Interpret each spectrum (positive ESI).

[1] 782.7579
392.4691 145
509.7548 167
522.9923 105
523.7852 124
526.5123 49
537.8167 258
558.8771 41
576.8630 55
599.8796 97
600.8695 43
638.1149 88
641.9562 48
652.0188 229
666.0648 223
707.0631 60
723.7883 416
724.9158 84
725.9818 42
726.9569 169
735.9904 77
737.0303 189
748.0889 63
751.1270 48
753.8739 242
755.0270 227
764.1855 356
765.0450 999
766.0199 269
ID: Tentative composition C49H100NO5+. This scan alone may not settle the call. Elutes at 71.9 min.

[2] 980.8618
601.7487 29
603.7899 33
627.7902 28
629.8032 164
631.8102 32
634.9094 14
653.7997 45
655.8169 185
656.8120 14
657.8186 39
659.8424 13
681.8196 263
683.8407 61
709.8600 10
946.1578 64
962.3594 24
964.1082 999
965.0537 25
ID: Tentative composition C63H114NO6+. This scan alone may not settle the call. Much of the strong signal is not assigned to this ion. Elutes at 71.9 min.

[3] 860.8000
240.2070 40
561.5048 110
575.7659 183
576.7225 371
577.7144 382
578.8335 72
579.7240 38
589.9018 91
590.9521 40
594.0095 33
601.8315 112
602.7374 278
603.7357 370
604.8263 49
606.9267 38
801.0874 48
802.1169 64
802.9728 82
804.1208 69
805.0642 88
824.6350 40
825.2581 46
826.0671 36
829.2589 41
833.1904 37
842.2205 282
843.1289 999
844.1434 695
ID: Tentative composition C55H106NO5+. This scan alone may not settle the call. Elutes at 71.8 min.

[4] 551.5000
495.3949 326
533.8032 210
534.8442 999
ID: Tentative composition C35H67O4+. This scan alone may not settle the call. Elutes at 72.4 min.

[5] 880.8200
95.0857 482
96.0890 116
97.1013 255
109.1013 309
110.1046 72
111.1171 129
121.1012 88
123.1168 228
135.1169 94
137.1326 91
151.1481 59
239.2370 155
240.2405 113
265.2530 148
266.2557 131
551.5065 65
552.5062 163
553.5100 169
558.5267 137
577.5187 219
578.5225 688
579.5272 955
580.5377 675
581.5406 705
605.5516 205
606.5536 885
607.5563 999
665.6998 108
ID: By mass alone: 151.1481 C11H19+, 137.1326 C10H17+, 135.1169 C10H15+, 123.1168 C9H15+, 121.1012 C9H13+, 111.1171 C8H15+, 109.1013 C8H13+, 97.1013 C7H13+, 95.0857 C7H11+. Elutes at 72.0 min.

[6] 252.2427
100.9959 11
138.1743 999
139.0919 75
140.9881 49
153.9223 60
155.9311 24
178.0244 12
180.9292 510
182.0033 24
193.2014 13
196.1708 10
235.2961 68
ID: The ion is C15H30N3+. This scan alone may not settle the call. Much of the strong signal is not assigned to this ion. Elutes at 71.9 min.

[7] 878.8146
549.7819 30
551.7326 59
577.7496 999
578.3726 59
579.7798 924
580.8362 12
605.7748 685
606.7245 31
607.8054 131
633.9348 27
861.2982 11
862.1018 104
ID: The ion is C55H108NO6+. This scan alone may not settle the call. Elutes at 72.3 min.

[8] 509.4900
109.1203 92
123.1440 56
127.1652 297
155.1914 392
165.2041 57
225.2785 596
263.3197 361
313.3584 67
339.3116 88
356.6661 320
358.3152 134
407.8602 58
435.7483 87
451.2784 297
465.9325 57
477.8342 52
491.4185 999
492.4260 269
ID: Tentative composition C33H65O3+. This scan alone may not settle the call. Elutes at 72.0 min.

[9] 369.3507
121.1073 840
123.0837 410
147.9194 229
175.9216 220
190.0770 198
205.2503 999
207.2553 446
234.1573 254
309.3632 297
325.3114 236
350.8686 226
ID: The ion is C27H45+. This scan alone may not settle the call. Much of the strong signal is not assigned to this ion. Elutes at 72.0 min.

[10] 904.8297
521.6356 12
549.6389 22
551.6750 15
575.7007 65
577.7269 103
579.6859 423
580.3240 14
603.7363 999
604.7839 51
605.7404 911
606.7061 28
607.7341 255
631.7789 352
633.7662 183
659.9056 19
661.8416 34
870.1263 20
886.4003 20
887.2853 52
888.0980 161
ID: Tentative composition C57H110NO6+. Elutes at 72.4 min.

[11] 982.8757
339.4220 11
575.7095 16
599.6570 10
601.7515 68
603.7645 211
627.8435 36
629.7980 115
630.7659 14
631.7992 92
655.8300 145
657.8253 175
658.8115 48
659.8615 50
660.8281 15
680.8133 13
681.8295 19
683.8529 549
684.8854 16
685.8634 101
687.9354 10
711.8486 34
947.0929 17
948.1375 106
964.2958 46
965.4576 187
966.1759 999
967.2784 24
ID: The ion is C63H116NO6+. This scan alone may not settle the call. Elutes at 72.3 min.

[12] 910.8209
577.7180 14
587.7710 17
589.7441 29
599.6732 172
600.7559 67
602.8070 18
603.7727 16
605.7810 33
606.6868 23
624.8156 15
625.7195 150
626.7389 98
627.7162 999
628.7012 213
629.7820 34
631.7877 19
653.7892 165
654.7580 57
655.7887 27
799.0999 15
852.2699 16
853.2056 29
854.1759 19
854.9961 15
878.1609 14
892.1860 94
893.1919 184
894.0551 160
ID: Tentative composition C59H108NO5+. This scan alone may not settle the call. Elutes at 72.0 min.

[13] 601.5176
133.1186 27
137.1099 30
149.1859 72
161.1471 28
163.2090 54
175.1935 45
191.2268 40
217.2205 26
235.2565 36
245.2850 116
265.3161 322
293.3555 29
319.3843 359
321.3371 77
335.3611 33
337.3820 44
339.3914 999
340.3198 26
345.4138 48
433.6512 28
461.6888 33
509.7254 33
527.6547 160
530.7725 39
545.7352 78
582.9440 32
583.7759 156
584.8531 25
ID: Tentative composition C39H69O4+. This scan alone may not settle the call. Elutes at 71.9 min.

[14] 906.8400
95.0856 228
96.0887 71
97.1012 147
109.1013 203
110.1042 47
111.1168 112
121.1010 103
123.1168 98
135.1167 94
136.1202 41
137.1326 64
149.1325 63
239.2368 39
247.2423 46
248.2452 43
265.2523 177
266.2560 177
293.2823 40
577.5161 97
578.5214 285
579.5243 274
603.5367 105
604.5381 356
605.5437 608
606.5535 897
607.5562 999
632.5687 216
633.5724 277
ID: Tentative composition C57H112NO6+. This scan alone may not settle the call. (p = 0.85). Elutes at 72.1 min.
Peak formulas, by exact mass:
- m/z 95.0856 C7H11+
- m/z 97.1012 C7H13+
- m/z 109.1013 C8H13+
- m/z 111.1168 C8H15+
- m/z 121.1010 C9H13+
- m/z 123.1168 C9H15+
- m/z 135.1167 C10H15+
- m/z 137.1326 C10H17+
- m/z 149.1325 C11H17+
- m/z 247.2423 C18H31+
- m/z 265.2523 C18H33O+
- m/z 293.2823 C20H37O+
- m/z 577.5161 C37H69O4+
- m/z 604.5381 C39H72O4+•
- m/z 633.5724 C40H75NO4+•

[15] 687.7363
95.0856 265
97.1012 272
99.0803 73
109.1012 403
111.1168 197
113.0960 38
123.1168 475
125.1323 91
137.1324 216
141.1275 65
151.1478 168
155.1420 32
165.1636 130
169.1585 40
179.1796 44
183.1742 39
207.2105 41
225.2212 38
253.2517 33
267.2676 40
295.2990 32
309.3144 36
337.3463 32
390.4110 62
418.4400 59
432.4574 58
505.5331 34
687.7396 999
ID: Formula candidates: C48H95O+, score 0.40. By mass alone: 165.1636 C12H21+, 151.1478 C11H19+, 137.1324 C10H17+, 125.1323 C9H17+, 123.1168 C9H15+, 111.1168 C8H15+, 109.1012 C8H13+, 97.1012 C7H13+, 95.0856 C7H11+. Elutes at 71.9 min.

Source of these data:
Source: Homo sapiens
Acquired on: LTQ Orbitrap Velos
Material: primary human airway epithelial cells
Method: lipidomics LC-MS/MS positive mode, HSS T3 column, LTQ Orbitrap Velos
Treatment: icMERS-CoV infection
Time: 36 h
Project: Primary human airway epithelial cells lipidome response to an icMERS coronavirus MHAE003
